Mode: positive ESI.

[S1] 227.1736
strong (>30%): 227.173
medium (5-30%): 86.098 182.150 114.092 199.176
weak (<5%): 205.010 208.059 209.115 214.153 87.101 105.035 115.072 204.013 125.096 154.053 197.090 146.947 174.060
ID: Possibly a dimer of the ion at 114.092. tR 3.8 min.

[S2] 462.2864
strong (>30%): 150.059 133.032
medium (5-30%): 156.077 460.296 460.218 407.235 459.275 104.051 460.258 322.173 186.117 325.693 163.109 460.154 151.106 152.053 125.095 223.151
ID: By mass alone: 151.106 C5H15N2O3+. tR 3.8 min.

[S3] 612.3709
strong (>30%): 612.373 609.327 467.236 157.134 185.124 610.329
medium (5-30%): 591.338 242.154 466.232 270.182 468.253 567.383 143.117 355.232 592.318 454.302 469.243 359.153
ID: By mass alone: 157.134 C8H17N2O+. tR 3.9 min.

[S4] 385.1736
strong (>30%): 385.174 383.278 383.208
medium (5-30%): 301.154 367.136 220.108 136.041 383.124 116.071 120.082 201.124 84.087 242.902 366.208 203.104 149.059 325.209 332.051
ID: By mass alone: 116.071 C5H10NO2+. tR 4.1 min.

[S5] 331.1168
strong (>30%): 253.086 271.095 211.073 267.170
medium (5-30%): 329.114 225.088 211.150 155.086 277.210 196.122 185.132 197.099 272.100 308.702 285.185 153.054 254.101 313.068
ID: Precursor loses C2H4O2 to 271.095, C6H8O6 to 155.086. tR 4.2 min.

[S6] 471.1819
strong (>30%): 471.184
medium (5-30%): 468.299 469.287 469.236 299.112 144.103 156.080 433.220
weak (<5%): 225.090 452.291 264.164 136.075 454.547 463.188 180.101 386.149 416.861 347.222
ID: By mass alone: 144.103 C7H14NO2+. tR 4.3 min.

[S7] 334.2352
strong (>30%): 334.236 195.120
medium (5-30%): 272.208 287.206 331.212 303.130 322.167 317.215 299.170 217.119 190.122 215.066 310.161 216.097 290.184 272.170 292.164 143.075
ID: Tentative composition C20H32NO3+. This scan alone may not settle the call. Some main peaks are unassigned, so the spectrum may be mixed. tR 4.4 min.

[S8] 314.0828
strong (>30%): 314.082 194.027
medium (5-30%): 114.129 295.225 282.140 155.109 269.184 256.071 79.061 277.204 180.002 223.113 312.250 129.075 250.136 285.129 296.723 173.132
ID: No annotation. tR 5.1 min.

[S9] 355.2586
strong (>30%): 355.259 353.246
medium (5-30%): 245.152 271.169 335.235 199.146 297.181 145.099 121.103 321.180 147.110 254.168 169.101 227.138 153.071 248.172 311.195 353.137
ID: Composition C24H35O2+; not identified further. This scan alone may not settle the call. tR 5.4 min.

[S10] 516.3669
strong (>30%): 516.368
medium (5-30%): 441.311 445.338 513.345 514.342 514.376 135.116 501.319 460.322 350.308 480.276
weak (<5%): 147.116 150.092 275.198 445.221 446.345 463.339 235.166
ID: Tentative composition C31H50NO5+. Another ion of the same compound would help confirm this. tR 5.6 min.

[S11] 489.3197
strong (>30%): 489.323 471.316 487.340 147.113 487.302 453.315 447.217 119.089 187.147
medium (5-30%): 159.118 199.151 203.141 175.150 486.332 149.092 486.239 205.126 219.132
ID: Tentative composition C29H45O6+. Some main peaks are unassigned, so the spectrum may be mixed. tR 6.0 min.

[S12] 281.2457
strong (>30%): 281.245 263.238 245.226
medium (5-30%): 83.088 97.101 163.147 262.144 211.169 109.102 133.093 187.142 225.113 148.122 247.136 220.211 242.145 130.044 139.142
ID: Composition C18H33O2+; not identified further. tR 6.0 min.

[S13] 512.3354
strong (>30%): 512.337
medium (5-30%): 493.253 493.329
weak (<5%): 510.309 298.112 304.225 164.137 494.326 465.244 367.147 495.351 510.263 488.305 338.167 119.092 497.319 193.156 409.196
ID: Tentative composition C24H51NO8P+. This scan alone may not settle the call. tR 6.1 min.

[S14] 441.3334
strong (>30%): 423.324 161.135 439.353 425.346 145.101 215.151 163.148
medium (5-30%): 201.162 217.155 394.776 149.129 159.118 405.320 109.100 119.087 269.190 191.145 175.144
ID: Tentative composition C29H45O3+. Some main peaks are unassigned, so the spectrum may be mixed. tR 6.8 min.

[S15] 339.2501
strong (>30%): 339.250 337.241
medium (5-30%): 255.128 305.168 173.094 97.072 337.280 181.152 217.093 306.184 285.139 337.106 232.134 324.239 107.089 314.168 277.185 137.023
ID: Tentative composition C20H35O4+. This scan alone may not settle the call. tR 6.8 min.

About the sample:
Organism: Mus musculus
Acquired on: maXis
Sample: strain: C57Bl/6; antibiotics: none; material: feces; treatment: normal chow diet; extract: ethanol-water (9:1); time: 2 months; method: reverse phase C18, ESI positive, maXis Impact HD
Study: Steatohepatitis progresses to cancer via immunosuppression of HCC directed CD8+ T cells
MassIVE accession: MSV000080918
